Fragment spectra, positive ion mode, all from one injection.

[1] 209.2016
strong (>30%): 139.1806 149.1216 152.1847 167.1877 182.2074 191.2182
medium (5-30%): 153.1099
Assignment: The ion is C13H25N2+. A better scan would help confirm this. Eluted at 1508 s.

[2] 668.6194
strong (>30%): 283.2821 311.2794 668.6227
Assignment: The ion is C41H82NO5+. A better scan would help confirm this. Eluted at 1418 s.

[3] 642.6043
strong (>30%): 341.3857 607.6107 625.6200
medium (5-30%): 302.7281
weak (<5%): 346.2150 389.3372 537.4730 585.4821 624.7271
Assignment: Tentative composition C39H80NO5+. Eluted at 1493 s.

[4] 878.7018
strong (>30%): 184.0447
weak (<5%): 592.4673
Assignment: Tentative composition C52H97NO7P+. A better scan would help confirm this. Eluted at 1424 s.

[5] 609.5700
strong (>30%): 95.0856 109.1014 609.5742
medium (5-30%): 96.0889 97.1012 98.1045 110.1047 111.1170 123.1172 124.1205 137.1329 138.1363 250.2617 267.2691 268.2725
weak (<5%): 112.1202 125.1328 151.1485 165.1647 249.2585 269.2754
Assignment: Low-mass fragments fit 151.1485 C11H19+, 137.1329 C10H17+, 125.1328 C9H17+, 123.1172 C9H15+, 111.1170 C8H15+, 109.1014 C8H13+, 97.1012 C7H13+, 95.0856 C7H11+. No confident formula. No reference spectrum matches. Eluted at 1493 s.

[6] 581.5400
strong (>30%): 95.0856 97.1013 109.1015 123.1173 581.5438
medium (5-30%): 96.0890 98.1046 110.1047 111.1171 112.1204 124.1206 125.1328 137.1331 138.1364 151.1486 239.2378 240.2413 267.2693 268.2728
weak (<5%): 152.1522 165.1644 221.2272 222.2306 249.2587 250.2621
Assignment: Low-mass fragments fit 151.1486 C11H19+, 137.1331 C10H17+, 125.1328 C9H17+, 123.1173 C9H15+, 111.1171 C8H15+, 109.1015 C8H13+, 97.1013 C7H13+, 95.0856 C7H11+. No confident formula. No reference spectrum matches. Eluted at 1442 s.

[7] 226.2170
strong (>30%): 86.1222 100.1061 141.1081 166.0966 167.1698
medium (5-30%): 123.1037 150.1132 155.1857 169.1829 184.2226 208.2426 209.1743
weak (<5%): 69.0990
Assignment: Tentative composition C14H28NO+. A better scan would help confirm this. Eluted at 1490 s.

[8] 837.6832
strong (>30%): 654.6179 778.6115 [C44H86NNaO6P+ (loss of C3H9N)]
medium (5-30%): 146.9823 [C2H5NaO4P+] 655.6237
weak (<5%): 837.6838 [C47H95N2NaO6P+ (precursor)]
Assignment: Likely the lipid SM 42:1;O2 (C47H95N2O6P, [M+Na]+). Eluted at 1445 s.

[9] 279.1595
strong (>30%): 149.0239 [C8H5O3+ (loss of C8H18O)]
medium (5-30%): 279.1578 [C16H23O4+ (precursor)]
Assignment: Ion C16H23O4+, likely [M+H]+ of C16H22O4; structure open. Class: Benzene and substituted derivatives. Eluted at 1485 s.
Chance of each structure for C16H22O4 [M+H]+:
Dibutyl phthalate, CCCCOC(=O)c1ccccc1C(=O)OCCCC 0.30
Octyl hydrogen phthalate, CCCCCCCCOC(=O)c1ccccc1C(=O)O 0.06
Diisobutyl phthalate, CC(C)COC(=O)c1ccccc1C(=O)OCC(C)C 0.06
not listed 0.58

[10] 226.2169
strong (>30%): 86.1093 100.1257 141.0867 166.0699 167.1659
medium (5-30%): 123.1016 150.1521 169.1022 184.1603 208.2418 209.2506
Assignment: Tentative composition C14H28NO+. Eluted at 1453 s.

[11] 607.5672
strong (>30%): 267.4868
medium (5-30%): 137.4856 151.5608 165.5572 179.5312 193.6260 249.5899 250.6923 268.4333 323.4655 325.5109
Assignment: The ion is C39H75O4+. A better scan would help confirm this. Eluted at 1491 s.

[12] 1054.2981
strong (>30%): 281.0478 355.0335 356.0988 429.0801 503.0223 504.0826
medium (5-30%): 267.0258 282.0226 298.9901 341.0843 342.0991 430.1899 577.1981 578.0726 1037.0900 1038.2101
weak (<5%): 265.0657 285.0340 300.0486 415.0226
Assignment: Likely siloxane background ion. A better scan would help confirm this. Eluted at 1498 s.

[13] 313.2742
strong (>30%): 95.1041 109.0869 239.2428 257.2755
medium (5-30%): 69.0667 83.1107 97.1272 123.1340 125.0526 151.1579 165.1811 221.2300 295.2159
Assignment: The ion is C19H37O3+. A better scan would help confirm this. Eluted at 1444 s.

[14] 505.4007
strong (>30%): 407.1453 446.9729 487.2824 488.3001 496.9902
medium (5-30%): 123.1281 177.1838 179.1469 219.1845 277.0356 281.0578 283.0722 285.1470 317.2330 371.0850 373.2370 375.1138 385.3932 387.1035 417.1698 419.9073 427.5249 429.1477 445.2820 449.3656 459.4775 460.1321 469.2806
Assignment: Tentative composition C30H53N2O4+. A better scan would help confirm this. Eluted at 1448 s.

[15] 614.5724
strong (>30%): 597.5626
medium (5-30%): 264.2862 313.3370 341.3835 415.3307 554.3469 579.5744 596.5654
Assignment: Tentative composition C37H76NO5+. Eluted at 1450 s.

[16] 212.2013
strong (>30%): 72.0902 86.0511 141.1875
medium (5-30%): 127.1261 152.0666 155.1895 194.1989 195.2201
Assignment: Tentative composition C13H26NO+. A better scan would help confirm this. Eluted at 1468 s.

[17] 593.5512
strong (>30%): 593.5525 [C38H73O4+ (precursor)]
medium (5-30%): 95.0856 [C7H11+] 97.1013 [C7H13+] 109.1014 [C8H13+] 111.1171 [C8H15+] 123.1172 [C9H15+] 137.1331 [C10H17+] 253.2534 [C17H33O+] 267.2693 [C18H35O+] 310.3115
weak (<5%): 125.1328 [C9H17+] 151.1486 [C11H19+] 165.1646 [C12H21+] 179.1804 [C13H23+] 235.2430 [C17H31+] 249.2583 [C18H33+] 309.3276 327.3384
Assignment: Tentative composition C38H73O4+. Eluted at 1471 s.

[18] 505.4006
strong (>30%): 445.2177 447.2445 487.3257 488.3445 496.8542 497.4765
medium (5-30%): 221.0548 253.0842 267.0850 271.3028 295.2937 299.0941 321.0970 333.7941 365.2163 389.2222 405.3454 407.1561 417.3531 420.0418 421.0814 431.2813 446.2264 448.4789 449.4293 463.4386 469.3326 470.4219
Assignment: Tentative composition C30H53N2O4+. A better scan would help confirm this. Eluted at 1488 s.

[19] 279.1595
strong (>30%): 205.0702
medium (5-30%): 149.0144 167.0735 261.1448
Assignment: The ion is C16H23O4+. A better scan would help confirm this. Much of the strong signal is not assigned to this ion. Eluted at 1428 s.

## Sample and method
MS platform: LTQ Velos ETD
Method: LC-MS/MS lipidomics, positive mode
Run type: pooled QC
Data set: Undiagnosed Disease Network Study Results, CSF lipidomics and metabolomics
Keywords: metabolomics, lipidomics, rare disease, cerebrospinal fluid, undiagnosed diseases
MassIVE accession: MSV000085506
